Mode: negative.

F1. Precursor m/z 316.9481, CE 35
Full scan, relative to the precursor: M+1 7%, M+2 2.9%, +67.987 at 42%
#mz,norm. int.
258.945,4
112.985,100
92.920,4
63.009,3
Reads as inorganic or metal-containing ion. RT = 9.0 min

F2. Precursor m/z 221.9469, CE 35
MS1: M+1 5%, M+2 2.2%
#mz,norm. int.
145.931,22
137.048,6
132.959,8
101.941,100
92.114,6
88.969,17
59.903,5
Reads as inorganic or metal-containing ion. RT = 9.0 min

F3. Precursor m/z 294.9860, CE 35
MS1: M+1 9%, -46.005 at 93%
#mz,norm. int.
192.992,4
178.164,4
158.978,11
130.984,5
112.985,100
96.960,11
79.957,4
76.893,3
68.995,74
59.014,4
Reads as inorganic or metal-containing ion. RT = 9.0 min

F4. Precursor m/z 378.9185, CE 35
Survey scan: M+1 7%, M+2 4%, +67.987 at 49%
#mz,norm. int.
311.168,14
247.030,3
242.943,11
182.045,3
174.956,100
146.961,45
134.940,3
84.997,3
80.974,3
Reads as inorganic or metal-containing ion. RT = 9.0 min

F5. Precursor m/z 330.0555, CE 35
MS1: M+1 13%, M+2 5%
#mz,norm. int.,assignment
263.041,15,
199.924,17,
182.993,17,
146.061,100,C9H8NO-
131.037,37,C8H5NO-•
119.050,21,C8H7O-
104.929,32,
93.046,35,C5H5N2- (piece *Nc1ccccn1)
72.956,18,
55.006,16,
Likely Piroxicam, CN1C(C(=O)Nc2ccccn2)=C(O)c2ccccc2S1(=O)=O (C15H13N3O4S, [M-H]-). RT = 9.0 min.
Ranked candidates for C15H13N3O4S [M-H]-: Piroxicam, CN1C(C(=O)Nc2ccccn2)=C(O)c2ccccc2S1(=O)=O, p=0.87; not listed, p=0.13

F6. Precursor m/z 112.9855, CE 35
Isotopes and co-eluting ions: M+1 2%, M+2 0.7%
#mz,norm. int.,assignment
112.985,5,precursor
84.990,6,CF3O-
68.995,100,CF3-
[M-H]- of C2HF3O2; best candidate, uncertain: Trifluoroacetic acid, O=C(O)C(F)(F)F. Class: Carboxylic acids and derivatives. RT = 9.0 min.
Ranked candidates for C2HF3O2 [M-H]-: Trifluoroacetic acid, O=C(O)C(F)(F)F, p=0.60; not listed, p=0.40

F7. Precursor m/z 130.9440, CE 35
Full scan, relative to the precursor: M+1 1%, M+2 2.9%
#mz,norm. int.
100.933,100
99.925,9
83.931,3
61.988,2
Reads as inorganic or metal-containing ion. RT = 9.0 min

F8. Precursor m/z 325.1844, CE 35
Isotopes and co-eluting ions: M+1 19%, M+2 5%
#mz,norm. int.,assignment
325.184,100,precursor
197.027,4,C9H9O3S-
184.019,8,C8H8O3S-•
183.012,57,C8H7O3S-
170.004,1,
146.961,2,
135.153,1,
119.085,1,
100.933,2,
66.042,1,
[M-H]- of C18H30O3S; a weak lead is 4-dodecan-6-ylbenzenesulfonic acid, CCCCCCC(CCCCC)c1ccc(S(=O)(=O)O)cc1 or something close to it. Class: Benzene and substituted derivatives. RT = 9.0 min.
Ranked candidates for C18H30O3S [M-H]-: 4-dodecan-3-ylbenzenesulfonic acid, CCCCCCCCCC(CC)c1ccc(S(=O)(=O)O)cc1, p=0.30; 4-dodecan-2-ylbenzenesulfonic acid, CCCCCCCCCCC(C)c1ccc(S(=O)(=O)O)cc1, p=0.09; 4-dodecan-6-ylbenzenesulfonic acid, CCCCCCC(CCCCC)c1ccc(S(=O)(=O)O)cc1, p=0.03; 4-(4,6,8-trimethylnonan-3-yl)benzenesulfonic acid, CCC(c1ccc(S(=O)(=O)O)cc1)C(C)CC(C)CC(C)C, p=0.03; not listed, p=0.55

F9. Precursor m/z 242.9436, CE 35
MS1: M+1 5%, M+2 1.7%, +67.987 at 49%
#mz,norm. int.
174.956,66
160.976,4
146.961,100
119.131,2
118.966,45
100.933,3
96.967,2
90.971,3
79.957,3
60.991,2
Reads as inorganic or metal-containing ion. RT = 9.0 min

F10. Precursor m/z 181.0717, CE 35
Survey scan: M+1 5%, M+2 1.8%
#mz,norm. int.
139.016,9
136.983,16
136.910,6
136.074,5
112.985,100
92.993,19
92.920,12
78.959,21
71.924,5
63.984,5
Ion formula probably C6H13O6-. Some main peaks are unassigned, so the spectrum may be mixed. RT = 9.0 min

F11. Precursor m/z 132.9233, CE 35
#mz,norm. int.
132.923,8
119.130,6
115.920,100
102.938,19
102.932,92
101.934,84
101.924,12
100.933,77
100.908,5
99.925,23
Reads as inorganic or metal-containing ion. RT = 9.0 min

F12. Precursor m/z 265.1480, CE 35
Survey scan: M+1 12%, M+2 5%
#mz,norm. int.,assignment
265.148,42,precursor
112.985,4,
106.926,3,
98.939,2,
96.960,100,HO4S-
79.957,13,
61.988,8,
[M-H]- of C12H26O4S; probably Dodecyl sulfate, CCCCCCCCCCCCOS(=O)(=O)O or a near isomer. Class: Organic sulfuric acids and derivatives. RT = 9.0 min.
Ranked candidates for C12H26O4S [M-H]-: Dodecyl sulfate, CCCCCCCCCCCCOS(=O)(=O)O, p=0.73; not listed, p=0.27

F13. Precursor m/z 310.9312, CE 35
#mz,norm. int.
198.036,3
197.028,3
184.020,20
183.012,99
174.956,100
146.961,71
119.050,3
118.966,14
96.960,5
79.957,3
Reads as inorganic or metal-containing ion. The spectrum may be mixed. RT = 9.0 min

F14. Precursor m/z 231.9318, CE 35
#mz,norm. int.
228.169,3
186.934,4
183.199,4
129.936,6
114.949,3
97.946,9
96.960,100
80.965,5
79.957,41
Reads as inorganic or metal-containing ion. The spectrum may be mixed. RT = 9.0 min

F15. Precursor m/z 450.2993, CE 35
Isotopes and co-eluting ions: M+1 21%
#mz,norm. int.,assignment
450.299,57,precursor
282.252,7,
253.254,19,C17H33O-
247.197,6,
196.038,35,C5H11NO5P-
146.924,6,
140.011,34,C2H7NO4P-
130.087,18,C6H12NO2-
78.959,100,O3P-
52.048,6,
Probably LPE O-17:1, C22H46NO6P, as [M-H]-. RT = 9.0 min

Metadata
Sample origin: Homo sapiens
Acquired on: Thermo Fusion Tribrid Orbitrap
This injection: clinical group: non-IBD control; treatment: none (non-IBD control); material: colon biopsy; chromatography: Reversed phase; ACQUITY UPLC CSH C18 (100 x 1 mm, 1.7 um); factor: Control; sample source: Biopsy
Dataset: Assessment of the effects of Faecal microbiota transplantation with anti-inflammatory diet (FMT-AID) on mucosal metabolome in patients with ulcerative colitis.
